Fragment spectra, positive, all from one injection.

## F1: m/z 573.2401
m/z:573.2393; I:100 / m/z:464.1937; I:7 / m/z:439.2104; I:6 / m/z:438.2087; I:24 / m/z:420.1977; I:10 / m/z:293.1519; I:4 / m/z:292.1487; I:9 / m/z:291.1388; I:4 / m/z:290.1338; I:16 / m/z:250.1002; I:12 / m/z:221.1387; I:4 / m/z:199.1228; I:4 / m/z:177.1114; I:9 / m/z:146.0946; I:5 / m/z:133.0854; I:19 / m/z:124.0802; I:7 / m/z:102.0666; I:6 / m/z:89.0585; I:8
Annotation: Tentative composition C33H34FN2O6+. Confidence 0.53. Elutes at 293 s.
Peak assignments: 250.1002 = C14H15FO3+•; 290.1338 = C20H17FN+; 292.1487 = C20H19FN+; 420.1977 = C26H27FNO3+; 464.1937 = C26H28N2O6+•; 573.2393 = C33H34FN2O6+ precursor

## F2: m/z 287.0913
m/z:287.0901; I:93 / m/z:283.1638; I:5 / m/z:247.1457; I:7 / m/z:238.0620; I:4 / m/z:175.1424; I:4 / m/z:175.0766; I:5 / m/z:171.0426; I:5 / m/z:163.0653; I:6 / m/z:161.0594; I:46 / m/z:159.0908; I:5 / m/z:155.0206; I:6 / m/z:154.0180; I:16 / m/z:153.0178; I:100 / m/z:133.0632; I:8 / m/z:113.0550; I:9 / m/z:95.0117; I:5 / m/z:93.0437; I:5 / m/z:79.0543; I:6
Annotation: [M+H]+ of C16H14O5; a weak lead is isosakuranetin, COc1ccc(C2CC(=O)c3c(O)cc(O)cc3O2)cc1 or something close to it. A better scan would help confirm this. Confidence 0.51. Elutes at 291 s.
Chance of each structure for C16H14O5 [M+H]+: isosakuranetin, COc1ccc(C2CC(=O)c3c(O)cc(O)cc3O2)cc1 (0.29); not listed (0.71)
Peak assignments: 79.0543 = C6H7+; 95.0117 = C5H3O2+; 153.0178 = C7H5O4+; 161.0594 = C10H9O2+; 287.0901 = C16H15O5+ precursor

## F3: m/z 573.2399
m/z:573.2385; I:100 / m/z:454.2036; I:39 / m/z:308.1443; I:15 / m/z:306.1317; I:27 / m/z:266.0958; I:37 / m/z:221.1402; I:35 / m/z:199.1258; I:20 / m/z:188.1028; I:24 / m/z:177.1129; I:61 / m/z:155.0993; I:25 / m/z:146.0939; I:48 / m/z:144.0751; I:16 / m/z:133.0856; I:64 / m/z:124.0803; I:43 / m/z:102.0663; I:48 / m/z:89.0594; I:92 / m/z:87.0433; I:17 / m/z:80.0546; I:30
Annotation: C33H34FN2O6+; most likely C33H33FN2O6 as [M+H]+. No structure assigned. A better scan would help confirm this. Confidence 0.73. Elutes at 287 s.
Peak assignments: 87.0433 = C4H7O2+; 306.1317 = C16H20NO5+; 308.1443 = C20H19FNO+; 573.2385 = C33H34FN2O6+ precursor

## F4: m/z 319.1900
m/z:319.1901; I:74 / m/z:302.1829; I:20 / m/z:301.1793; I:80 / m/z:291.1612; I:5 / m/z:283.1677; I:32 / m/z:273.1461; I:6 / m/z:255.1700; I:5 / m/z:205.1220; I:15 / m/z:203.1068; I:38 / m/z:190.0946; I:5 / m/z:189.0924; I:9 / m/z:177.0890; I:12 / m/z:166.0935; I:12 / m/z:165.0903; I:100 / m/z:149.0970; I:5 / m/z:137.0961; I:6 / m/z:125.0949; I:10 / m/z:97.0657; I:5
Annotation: C19H27O4+; most likely C19H26O4 as [M+H]+. No structure assigned. Confidence 0.82. Elutes at 288 s.
Chance of each structure for C19H26O4 [M+H]+: Cc1c(C)c2c(c(C)c1O)C=CC(C)(CCCC(C)C(=O)O)O2 (in silico) (0.12); not listed (0.88)
Peak assignments: 125.0949 = C8H13O+; 137.0961 = C9H13O+; 165.0903 = C10H13O2+; 203.1068 = C13H15O2+; 205.1220 = C13H17O2+; 283.1677 = C19H23O2+ loss of 2 H2O; 301.1793 = C19H25O3+ loss of H2O; 319.1901 = C19H27O4+ precursor

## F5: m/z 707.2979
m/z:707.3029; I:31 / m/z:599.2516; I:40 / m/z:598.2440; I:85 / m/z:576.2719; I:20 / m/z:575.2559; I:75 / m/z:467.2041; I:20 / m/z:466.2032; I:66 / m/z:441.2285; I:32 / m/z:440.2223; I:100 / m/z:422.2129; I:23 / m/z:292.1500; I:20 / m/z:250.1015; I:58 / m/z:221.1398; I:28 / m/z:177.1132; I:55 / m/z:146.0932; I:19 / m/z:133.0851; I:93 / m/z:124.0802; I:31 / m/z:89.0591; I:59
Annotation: Mass differences fit C5H8O4 to 575.2559. Low-mass fragments fit 89.0591 C4H9O2+. Elutes at 288 s.

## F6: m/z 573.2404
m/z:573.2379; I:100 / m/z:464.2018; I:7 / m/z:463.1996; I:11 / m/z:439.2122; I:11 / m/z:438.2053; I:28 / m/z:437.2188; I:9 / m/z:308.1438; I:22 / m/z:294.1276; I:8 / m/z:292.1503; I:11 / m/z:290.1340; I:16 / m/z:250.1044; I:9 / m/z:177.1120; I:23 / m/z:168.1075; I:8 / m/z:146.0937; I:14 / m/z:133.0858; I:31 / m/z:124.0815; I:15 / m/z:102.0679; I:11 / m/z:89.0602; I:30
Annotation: Tentative composition C33H34FN2O6+. A better scan would help confirm this. Confidence 0.65. Elutes at 292 s.
Peak assignments: 290.1340 = C20H17FN+; 439.2122 = C26H31O6+; 463.1996 = C30H27N2O3+; 464.2018 = C31H27FNO2+; 573.2379 = C33H34FN2O6+ precursor

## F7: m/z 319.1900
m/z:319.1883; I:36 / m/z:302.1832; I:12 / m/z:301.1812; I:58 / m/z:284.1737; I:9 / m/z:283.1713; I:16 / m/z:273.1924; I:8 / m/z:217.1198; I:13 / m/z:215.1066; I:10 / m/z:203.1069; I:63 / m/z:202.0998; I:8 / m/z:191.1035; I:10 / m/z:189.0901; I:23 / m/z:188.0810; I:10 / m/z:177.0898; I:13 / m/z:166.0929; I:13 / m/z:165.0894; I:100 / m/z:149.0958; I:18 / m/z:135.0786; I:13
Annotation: The ion is C19H27O4+. Elutes at 289 s.

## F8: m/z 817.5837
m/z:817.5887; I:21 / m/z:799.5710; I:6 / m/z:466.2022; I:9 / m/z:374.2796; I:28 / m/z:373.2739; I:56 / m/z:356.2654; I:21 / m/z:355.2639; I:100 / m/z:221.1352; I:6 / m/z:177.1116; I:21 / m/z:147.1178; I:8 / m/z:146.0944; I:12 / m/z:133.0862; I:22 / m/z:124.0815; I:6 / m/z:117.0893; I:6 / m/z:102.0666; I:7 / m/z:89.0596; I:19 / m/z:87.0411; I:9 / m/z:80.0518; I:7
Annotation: Tentative composition C48H81O10+. Confidence 0.87. Elutes at 290 s.
Peak assignments: 373.2739 = C24H37O3+; 374.2796 = C24H38O3+•; 799.5710 = C48H79O9+ loss of H2O; 817.5887 = C48H81O10+ precursor

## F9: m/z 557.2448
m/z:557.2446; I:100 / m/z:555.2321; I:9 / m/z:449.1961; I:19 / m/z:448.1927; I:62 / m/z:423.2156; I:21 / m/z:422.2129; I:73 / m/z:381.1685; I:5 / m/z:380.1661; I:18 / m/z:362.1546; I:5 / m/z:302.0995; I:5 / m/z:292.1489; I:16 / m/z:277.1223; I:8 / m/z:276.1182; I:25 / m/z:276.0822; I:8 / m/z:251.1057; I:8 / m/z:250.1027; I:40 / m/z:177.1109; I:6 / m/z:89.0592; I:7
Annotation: [M+H]+ of C33H33FN2O5; a weak lead is O-Hydroxyatorvastatin lactone, CC(C)c1c(C(=O)Nc2ccccc2O)c(-c2ccccc2)c(-c2ccc(F)cc2)n1CCC1CC(O)CC(=O)O1 or something close to it. Class: Pyrroles. Confidence 0.50. Elutes at 294 s.
Chance of each structure for C33H33FN2O5 [M+H]+: O-Hydroxyatorvastatin lactone, CC(C)c1c(C(=O)Nc2ccccc2O)c(-c2ccccc2)c(-c2ccc(F)cc2)n1CCC1CC(O)CC(=O)O1 (0.18); P-Hydroxyatorvastatin lactone, CC(C)c1c(C(=O)Nc2ccc(O)cc2)c(-c2ccccc2)c(-c2ccc(F)cc2)n1CCC1CC(O)CC(=O)O1 (0.09); not listed (0.73)
Peak assignments: 250.1027 = C17H13FN+; 276.0822 = C18H11FNO+; 276.1182 = C19H15FN+; 292.1489 = C20H19FN+; 380.1661 = C23H23FNO3+; 422.2129 = C26H29FNO3+; 557.2446 = C33H34FN2O5+ precursor

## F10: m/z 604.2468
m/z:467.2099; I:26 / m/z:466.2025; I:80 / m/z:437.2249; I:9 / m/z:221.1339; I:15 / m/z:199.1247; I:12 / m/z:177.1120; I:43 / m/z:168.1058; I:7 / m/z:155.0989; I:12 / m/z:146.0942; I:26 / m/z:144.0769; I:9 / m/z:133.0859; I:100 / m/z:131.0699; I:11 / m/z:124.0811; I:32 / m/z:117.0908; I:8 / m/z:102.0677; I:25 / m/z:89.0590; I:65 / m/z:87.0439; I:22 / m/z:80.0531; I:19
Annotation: Low-mass fragments fit 131.0699 C6H11O3+, 117.0908 C6H13O2+, 89.0590 C4H9O2+, 87.0439 C4H7O2+. Elutes at 293 s.

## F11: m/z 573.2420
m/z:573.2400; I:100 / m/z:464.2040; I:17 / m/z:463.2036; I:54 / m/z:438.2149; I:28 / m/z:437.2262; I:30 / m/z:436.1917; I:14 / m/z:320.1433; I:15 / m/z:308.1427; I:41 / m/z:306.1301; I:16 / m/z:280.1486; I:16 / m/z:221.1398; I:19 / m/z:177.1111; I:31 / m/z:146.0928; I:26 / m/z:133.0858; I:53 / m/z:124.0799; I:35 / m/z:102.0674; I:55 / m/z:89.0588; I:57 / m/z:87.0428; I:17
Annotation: Tentative composition C33H34FN2O6+. A better scan would help confirm this. Confidence 0.52. Elutes at 291 s.
Peak assignments: 280.1486 = C19H19FN+; 436.1917 = C26H27FNO4+; 437.2262 = C31H30FO+; 463.2036 = C27H28FN2O4+; 573.2400 = C33H34FN2O6+ precursor

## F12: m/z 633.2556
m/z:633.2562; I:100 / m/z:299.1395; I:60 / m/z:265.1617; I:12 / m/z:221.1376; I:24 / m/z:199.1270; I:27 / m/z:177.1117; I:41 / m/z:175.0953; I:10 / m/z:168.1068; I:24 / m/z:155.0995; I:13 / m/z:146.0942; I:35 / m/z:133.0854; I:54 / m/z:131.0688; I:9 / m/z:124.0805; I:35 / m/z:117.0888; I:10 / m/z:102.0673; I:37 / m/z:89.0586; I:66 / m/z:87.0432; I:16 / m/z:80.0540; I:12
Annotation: Low-mass fragments fit 87.0432 C4H7O2+. Elutes at 291 s.

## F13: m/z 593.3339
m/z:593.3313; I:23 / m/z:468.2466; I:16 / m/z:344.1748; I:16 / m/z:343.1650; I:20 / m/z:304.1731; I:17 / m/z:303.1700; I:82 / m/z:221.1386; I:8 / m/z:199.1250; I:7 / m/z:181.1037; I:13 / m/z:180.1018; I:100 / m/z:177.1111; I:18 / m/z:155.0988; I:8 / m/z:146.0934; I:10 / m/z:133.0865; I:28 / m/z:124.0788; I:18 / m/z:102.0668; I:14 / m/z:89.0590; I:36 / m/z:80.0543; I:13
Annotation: [M+H]+ of C33H44N4O6; best candidate, uncertain: Urobilinogen, CCC1=C(C)C(Cc2[nH]c(Cc3[nH]c(CC4NC(=O)C(C)=C4CC)c(C)c3CCC(=O)O)c(CCC(=O)O)c2C)NC1=O. Class: Tetrapyrroles and derivatives. Confidence 0.57. Elutes at 295 s.
Chance of each structure for C33H44N4O6 [M+H]+: Urobilinogen, CCC1=C(C)C(Cc2[nH]c(Cc3[nH]c(CC4NC(=O)C(C)=C4CC)c(C)c3CCC(=O)O)c(CCC(=O)O)c2C)NC1=O (0.57); CCC1=C(C)C(Cc2[nH]c(Cc3[nH]c(CC4NC(=O)C(CC)=C4C)c(C)c3CCC(=O)O)c(CCC(=O)O)c2C)NC1=O (0.08); not listed (0.35)
Peak assignments: 102.0668 = C3H8N3O+; 180.1018 = C10H14NO2+; 303.1700 = C17H23N2O3+; 343.1650 = C19H23N2O4+; 344.1748 = C22H22N3O+; 468.2466 = C26H34N3O5+; 593.3313 = C33H45N4O6+ precursor

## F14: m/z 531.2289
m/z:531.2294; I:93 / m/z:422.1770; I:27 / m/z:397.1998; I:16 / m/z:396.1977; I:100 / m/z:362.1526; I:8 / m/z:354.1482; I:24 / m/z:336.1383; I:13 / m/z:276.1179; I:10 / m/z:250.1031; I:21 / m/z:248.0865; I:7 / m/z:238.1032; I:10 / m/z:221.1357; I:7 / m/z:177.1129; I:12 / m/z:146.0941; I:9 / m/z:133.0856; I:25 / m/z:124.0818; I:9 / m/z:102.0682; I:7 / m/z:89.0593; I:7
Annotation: Tentative composition C31H32FN2O5+. Confidence 0.58. Elutes at 288 s.
Peak assignments: 248.0865 = C17H11FN+; 250.1031 = C17H13FN+; 276.1179 = C19H15FN+; 362.1526 = C26H20NO+; 396.1977 = C24H27FNO3+; 531.2294 = C31H32FN2O5+ precursor

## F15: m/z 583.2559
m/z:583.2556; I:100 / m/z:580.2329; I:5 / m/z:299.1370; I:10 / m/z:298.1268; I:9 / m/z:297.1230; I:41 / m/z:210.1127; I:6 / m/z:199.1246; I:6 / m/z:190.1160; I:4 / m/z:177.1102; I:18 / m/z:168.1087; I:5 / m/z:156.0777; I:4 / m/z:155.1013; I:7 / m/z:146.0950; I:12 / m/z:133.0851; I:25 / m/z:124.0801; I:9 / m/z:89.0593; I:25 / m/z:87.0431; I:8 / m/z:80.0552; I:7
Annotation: Tentative composition C33H35N4O6+. Confidence 0.84. Elutes at 295 s.
Peak assignments: 87.0431 = C4H7O2+; 210.1127 = C11H16NO3+; 297.1230 = C17H17N2O3+; 299.1370 = C17H19N2O3+

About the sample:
Organism or sample type: Homo sapiens
Instrument: maXis impact HD
Material: stool (fecal swab)
Method: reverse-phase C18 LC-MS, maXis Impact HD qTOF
Extract: 90% ethanol-water
Title: American Gut Phase 1 - Metabolomics
Accession: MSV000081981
